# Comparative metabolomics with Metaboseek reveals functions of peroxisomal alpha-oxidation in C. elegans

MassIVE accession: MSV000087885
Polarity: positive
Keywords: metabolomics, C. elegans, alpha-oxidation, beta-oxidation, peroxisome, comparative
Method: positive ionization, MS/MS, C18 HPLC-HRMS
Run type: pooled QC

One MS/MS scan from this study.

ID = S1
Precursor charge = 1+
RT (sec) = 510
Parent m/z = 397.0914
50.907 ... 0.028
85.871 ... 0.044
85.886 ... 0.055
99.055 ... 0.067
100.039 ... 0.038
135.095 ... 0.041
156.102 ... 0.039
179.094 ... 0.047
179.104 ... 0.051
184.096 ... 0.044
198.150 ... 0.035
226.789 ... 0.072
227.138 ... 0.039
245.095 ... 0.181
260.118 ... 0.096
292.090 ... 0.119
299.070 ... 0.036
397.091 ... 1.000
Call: Fragments with one fitting formula: 156.102 C8H14NO2+, 100.039 C4H6NO2+, 99.055 C4H7N2O+. No confident formula. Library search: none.
